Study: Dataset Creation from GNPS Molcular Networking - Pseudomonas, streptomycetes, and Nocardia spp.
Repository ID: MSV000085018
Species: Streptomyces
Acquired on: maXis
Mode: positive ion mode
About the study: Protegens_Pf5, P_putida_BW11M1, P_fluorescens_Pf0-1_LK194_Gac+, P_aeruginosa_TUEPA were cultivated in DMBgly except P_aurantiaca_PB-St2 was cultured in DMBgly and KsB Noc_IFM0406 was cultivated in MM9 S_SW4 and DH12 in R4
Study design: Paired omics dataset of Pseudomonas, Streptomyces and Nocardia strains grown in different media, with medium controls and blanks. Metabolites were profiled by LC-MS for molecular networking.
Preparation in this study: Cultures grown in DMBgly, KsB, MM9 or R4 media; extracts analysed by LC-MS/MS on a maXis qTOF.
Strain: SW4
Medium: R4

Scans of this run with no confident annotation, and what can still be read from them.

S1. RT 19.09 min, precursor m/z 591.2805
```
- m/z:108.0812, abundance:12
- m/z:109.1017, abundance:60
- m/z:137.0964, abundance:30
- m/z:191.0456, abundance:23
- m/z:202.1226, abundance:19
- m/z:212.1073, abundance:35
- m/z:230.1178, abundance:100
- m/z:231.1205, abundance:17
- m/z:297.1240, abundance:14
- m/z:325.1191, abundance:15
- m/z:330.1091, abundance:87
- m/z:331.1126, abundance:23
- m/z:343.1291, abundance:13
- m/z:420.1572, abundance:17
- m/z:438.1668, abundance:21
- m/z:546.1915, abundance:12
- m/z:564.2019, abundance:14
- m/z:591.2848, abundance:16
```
Small ions: 137.0964 C9H13O+, 109.1017 C8H13+, 108.0812 C7H10N+. Formula candidates: C32H39N4O7+ (score 0.20, explains 83%). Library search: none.

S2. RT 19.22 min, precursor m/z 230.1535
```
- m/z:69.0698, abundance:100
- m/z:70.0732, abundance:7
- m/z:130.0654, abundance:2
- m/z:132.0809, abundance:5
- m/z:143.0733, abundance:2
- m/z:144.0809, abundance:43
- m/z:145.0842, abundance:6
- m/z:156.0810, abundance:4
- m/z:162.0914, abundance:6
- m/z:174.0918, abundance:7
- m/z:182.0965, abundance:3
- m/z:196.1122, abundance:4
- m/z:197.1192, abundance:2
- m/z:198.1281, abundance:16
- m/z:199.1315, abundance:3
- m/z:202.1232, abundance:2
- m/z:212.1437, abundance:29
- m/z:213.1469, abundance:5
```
Tentatively 6-prenyltryptophol, CC(C)=CCc1ccc2c(CCO)c[nH]c2c1 or a related isomer (C15H19NO, [M+H]+). Likely class: Indoles and derivatives.
Peak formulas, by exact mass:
  69.0698: C5H9+
  132.0809: C9H10N+ (loss of C6H10O)
  144.0809: C10H10N+ (loss of C5H10O)
  162.0914: C10H12NO+ (loss of C5H8)
  174.0918: C11H12NO+ (loss of C4H8)
  196.1122: C14H14N+ (loss of CH6O)
  198.1281: C14H16N+ (loss of CH4O)
  212.1437: C15H18N+ (loss of H2O)
Structure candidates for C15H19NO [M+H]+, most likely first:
  11% 6-prenyltryptophol, CC(C)=CCc1ccc2c(CCO)c[nH]c2c1
  9% 5-Prenyltryptophol, CC(C)=CCc1ccc2[nH]cc(CCO)c2c1
  80% other

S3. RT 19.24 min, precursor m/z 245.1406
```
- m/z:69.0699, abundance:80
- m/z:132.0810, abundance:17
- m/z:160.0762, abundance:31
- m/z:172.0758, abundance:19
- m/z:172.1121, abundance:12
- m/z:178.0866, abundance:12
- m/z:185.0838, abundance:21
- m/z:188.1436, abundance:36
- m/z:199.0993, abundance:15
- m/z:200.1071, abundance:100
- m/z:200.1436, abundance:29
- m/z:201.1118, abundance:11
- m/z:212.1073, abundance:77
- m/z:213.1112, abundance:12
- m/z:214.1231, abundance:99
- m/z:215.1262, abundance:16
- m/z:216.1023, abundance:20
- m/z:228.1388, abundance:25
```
Precursor loses C2H6O to 199.0993. Small ions: 172.1121 C12H14N+, 132.0810 C9H10N+, 69.0699 C5H9+. No formula scored well. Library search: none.
